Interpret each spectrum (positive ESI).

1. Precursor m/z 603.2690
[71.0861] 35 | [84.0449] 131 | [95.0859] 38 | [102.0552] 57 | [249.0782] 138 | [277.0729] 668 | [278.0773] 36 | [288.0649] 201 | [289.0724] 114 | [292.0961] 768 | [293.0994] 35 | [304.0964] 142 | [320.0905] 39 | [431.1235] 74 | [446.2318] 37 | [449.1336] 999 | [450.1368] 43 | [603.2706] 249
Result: By mass alone: 102.0552 C4H8NO2+, 84.0449 C4H6NO+. Formula: undetermined. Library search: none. CE 27.5.

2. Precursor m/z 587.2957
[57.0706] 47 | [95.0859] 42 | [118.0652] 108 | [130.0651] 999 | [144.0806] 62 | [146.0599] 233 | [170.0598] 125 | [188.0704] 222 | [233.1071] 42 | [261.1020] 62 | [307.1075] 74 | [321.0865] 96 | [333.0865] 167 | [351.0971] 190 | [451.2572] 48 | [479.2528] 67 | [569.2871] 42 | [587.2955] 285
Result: Likely formula C31H42N2O9 ([M+H]+, ion C31H43N2O9+). CE 27.5.
Assigned peaks: m/z 587.2955 C31H43N2O9+ (precursor); m/z 569.2871 C31H41N2O8+ loss of H2O; m/z 479.2528 C28H35N2O5+; m/z 321.0865 C18H13N2O4+; m/z 307.1075 C18H15N2O3+; m/z 261.1020 C17H13N2O+; m/z 233.1071 C16H13N2+; m/z 188.0704 C11H10NO2+; m/z 170.0598 C11H8NO+; m/z 146.0599 C9H8NO+; m/z 144.0806 C10H10N+; m/z 130.0651 C9H8N+; m/z 118.0652 C8H8N+; m/z 95.0859 C7H11+; m/z 57.0706 C4H9+

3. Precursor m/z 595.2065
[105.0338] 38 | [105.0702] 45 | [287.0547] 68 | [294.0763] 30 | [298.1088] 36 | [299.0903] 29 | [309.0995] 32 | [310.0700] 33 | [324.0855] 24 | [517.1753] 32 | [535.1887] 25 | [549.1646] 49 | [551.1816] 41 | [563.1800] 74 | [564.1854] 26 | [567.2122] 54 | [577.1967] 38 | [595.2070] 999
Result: Tentative composition C26H35N4O10S+. The call may need more than this one scan. CE 27.5.
Assigned peaks: m/z 595.2070 C26H35N4O10S+ (precursor); m/z 577.1967 C26H33N4O9S+ loss of H2O; m/z 567.2122 C25H35N4O9S+ loss of CO; m/z 563.1800 C25H31N4O9S+ loss of CH4O; m/z 551.1816 C24H31N4O9S+ loss of C2H4O; m/z 549.1646 C24H29N4O9S+ loss of C2H6O; m/z 517.1753 C24H29N4O7S+ loss of C2H6O3; m/z 105.0702 C8H9+; m/z 105.0338 C7H5O+

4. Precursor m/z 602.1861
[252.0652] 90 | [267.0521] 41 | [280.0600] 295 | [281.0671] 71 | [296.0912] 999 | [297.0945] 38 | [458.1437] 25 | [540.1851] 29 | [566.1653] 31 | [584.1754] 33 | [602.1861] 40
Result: Tentative composition C29H32NO13+. CE 27.5.
Assigned peaks: m/z 602.1861 C29H32NO13+ (precursor); m/z 296.0912 C17H14NO4+; m/z 280.0600 C16H10NO4+; m/z 252.0652 C15H10NO3+

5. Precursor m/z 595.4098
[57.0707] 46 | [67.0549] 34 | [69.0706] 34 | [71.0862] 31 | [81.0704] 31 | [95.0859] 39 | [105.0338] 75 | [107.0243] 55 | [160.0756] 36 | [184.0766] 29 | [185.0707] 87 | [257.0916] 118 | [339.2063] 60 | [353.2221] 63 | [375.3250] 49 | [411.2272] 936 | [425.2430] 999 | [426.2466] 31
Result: Tentative composition C36H55N2O5+. CE 27.5.
Assigned peaks: m/z 425.2430 C25H33N2O4+; m/z 411.2272 C24H31N2O4+; m/z 375.3250 C25H43O2+; m/z 353.2221 C22H29N2O2+; m/z 339.2063 C21H27N2O2+; m/z 257.0916 C14H13N2O3+; m/z 185.0707 C11H9N2O+; m/z 107.0243 C5H3N2O+; m/z 105.0338 C7H5O+; m/z 57.0707 C4H9+

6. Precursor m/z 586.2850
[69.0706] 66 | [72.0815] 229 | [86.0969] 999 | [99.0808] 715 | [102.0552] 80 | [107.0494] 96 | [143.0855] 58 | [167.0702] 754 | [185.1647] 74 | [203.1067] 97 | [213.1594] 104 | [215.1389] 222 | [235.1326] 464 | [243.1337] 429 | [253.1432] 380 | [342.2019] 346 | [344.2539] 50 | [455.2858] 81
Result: Tentative composition C28H44NO12+. CE 27.5.
Assigned peaks: m/z 253.1432 C14H21O4+; m/z 235.1326 C14H19O3+; m/z 203.1067 C13H15O2+; m/z 167.0702 C9H11O3+; m/z 143.0855 C11H11+; m/z 107.0494 C7H7O+; m/z 99.0808 C6H11O+; m/z 69.0706 C5H9+

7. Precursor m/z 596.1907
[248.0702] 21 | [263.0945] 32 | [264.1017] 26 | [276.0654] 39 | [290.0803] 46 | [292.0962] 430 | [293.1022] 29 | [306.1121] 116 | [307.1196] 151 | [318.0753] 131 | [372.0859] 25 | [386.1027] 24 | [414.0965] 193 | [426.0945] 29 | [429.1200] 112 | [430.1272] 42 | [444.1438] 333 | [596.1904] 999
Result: Formula candidates: C34H30NO9+, score 0.57. Assuming C34H30NO9+: main product ions: 444.1438 C26H22NO6+, 429.1200 C22H21O9+, 414.0965 C24H16NO6+, 386.1027 C23H16NO5+, 372.0859 C22H14NO5+, 318.0753 C19H12NO4+, 306.1121 C19H16NO3+, 292.0962 C18H14NO3+, 290.0803 C18H12NO3+, 276.0654 C17H10NO3+, 264.1017 C17H14NO2+, 248.0702 C16H10NO2+. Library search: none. CE 27.5.

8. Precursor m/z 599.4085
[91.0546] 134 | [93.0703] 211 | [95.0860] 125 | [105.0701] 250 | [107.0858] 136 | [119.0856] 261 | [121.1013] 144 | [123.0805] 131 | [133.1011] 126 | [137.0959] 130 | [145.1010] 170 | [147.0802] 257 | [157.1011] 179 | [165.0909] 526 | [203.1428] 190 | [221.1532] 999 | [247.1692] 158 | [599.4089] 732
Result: Tentative composition C40H55O4+. CE 27.5.
Assigned peaks: m/z 599.4089 C40H55O4+ (precursor); m/z 247.1692 C16H23O2+; m/z 221.1532 C14H21O2+; m/z 203.1428 C14H19O+; m/z 165.0909 C10H13O2+; m/z 157.1011 C12H13+; m/z 147.0802 C10H11O+; m/z 145.1010 C11H13+; m/z 137.0959 C9H13O+; m/z 133.1011 C10H13+; m/z 123.0805 C8H11O+; m/z 121.1013 C9H13+; m/z 119.0856 C9H11+; m/z 107.0858 C8H11+; m/z 105.0701 C8H9+; m/z 95.0860 C7H11+; m/z 93.0703 C7H9+; m/z 91.0546 C7H7+

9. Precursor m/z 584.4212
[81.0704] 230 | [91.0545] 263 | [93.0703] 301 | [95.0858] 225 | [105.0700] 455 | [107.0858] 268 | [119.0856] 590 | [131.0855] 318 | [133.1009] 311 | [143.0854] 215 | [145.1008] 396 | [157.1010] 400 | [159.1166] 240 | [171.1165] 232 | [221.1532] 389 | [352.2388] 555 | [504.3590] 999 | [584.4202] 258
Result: By mass alone: 171.1165 C13H15+, 159.1166 C12H15+, 157.1010 C12H13+, 145.1008 C11H13+, 143.0854 C11H11+, 133.1009 C10H13+, 131.0855 C10H11+, 119.0856 C9H11+, 107.0858 C8H11+, 105.0700 C8H9+, 95.0858 C7H11+, 93.0703 C7H9+, 91.0545 C7H7+, 81.0704 C6H9+. Often a marker: 91.0545 (benzyl or tropylium); isomers are possible. Formula candidates: C36H59NO3P+, score 0.09. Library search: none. CE 27.5.

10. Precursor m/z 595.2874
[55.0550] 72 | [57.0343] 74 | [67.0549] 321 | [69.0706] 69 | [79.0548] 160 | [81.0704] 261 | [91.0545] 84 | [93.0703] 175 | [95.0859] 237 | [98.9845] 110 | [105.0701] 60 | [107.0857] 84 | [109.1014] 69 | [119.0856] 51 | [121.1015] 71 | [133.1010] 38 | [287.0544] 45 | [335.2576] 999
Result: Probably LPI 18:3, C27H47O12P, as [M+H]+. CE 27.5.
Assigned peaks: m/z 335.2576 C21H35O3+; m/z 287.0544 C15H11O6+; m/z 121.1015 C9H13+; m/z 119.0856 C9H11+; m/z 109.1014 C8H13+; m/z 107.0857 C8H11+; m/z 105.0701 C8H9+; m/z 98.9845 H4O4P+; m/z 95.0859 C7H11+; m/z 93.0703 C7H9+; m/z 91.0545 C7H7+; m/z 81.0704 C6H9+; m/z 79.0548 C6H7+; m/z 69.0706 C5H9+; m/z 67.0549 C5H7+; m/z 57.0343 C3H5O+; m/z 55.0550 C4H7+

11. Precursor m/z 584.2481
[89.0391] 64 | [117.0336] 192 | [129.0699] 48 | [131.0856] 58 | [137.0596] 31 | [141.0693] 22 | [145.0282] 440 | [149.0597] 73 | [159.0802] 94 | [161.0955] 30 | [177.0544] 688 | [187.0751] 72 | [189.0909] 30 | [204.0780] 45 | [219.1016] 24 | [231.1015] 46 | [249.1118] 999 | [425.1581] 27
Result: Tentative composition C31H38NO10+. CE 27.5.
Assigned peaks: m/z 249.1118 C14H17O4+; m/z 231.1015 C14H15O3+; m/z 187.0751 C12H11O2+; m/z 177.0544 C10H9O3+; m/z 159.0802 C11H11O+; m/z 149.0597 C9H9O2+; m/z 145.0282 C9H5O2+; m/z 131.0856 C10H11+; m/z 129.0699 C10H9+; m/z 117.0336 C8H5O+; m/z 89.0391 C7H5+

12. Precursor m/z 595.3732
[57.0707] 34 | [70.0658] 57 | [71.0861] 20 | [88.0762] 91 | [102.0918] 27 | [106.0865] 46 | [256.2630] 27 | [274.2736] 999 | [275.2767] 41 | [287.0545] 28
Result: Formula candidates: C35H51N2O6+, score 0.51. Assuming C35H51N2O6+: fragments: 274.2736 C16H36NO2+, 106.0865 C4H12NO2+, 88.0762 C4H10NO+, 70.0658 C4H8N+. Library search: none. CE 27.5.

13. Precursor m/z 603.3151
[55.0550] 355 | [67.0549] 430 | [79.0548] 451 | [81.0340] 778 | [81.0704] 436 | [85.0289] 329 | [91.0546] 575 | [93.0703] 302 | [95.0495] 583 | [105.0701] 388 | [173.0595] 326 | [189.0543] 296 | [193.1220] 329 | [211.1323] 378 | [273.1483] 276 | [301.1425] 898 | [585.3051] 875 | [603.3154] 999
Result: Tentative composition C33H47O10+. CE 27.5.
Assigned peaks: m/z 603.3154 C33H47O10+ (precursor); m/z 585.3051 C33H45O9+ loss of H2O; m/z 273.1483 C17H21O3+; m/z 211.1323 C12H19O3+; m/z 193.1220 C12H17O2+; m/z 189.0543 C11H9O3+; m/z 173.0595 C11H9O2+; m/z 105.0701 C8H9+; m/z 95.0495 C6H7O+; m/z 93.0703 C7H9+; m/z 91.0546 C7H7+; m/z 85.0289 C4H5O2+; m/z 81.0704 C6H9+; m/z 81.0340 C5H5O+; m/z 79.0548 C6H7+; m/z 67.0549 C5H7+; m/z 55.0550 C4H7+

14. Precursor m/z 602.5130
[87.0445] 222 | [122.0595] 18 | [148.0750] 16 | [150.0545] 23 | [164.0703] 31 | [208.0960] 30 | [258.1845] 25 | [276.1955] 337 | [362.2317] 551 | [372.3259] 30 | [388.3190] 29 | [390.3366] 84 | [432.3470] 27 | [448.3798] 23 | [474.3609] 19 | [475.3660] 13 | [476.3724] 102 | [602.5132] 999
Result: Formula candidates: C38H68NO4+, score 0.87. Assuming C38H68NO4+: fragment formulas: 476.3724 C29H50NO4+, 448.3798 C28H50NO3+, 432.3470 C27H46NO3+, 390.3366 C25H44NO2+, 372.3259 C25H42NO+, 362.2317 C21H32NO4+, 276.1955 C17H26NO2+, 258.1845 C17H24NO+, 164.0703 C9H10NO2+, 150.0545 C8H8NO2+, 87.0445 C4H7O2+. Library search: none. CE 27.5.

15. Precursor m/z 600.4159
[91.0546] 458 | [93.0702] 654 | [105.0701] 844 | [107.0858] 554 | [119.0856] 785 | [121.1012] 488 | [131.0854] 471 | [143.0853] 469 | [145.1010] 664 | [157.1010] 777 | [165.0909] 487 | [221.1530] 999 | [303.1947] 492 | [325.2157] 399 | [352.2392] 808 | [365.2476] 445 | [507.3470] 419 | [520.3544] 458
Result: By mass alone: 157.1010 C12H13+, 145.1010 C11H13+, 143.0853 C11H11+, 131.0854 C10H11+, 121.1012 C9H13+, 119.0856 C9H11+, 107.0858 C8H11+, 105.0701 C8H9+, 93.0702 C7H9+, 91.0546 C7H7+. Often a marker: 91.0546 (benzyl or tropylium); isomers are possible. Formula candidates: C36H59NO4P+, score 0.15. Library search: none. CE 27.5.

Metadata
Source given for the study: Houttuynia cordata
Instrument: Q Exactive
Study: Reference metabolome of Houttuynia cordata, several tissues, redundant spectra removed
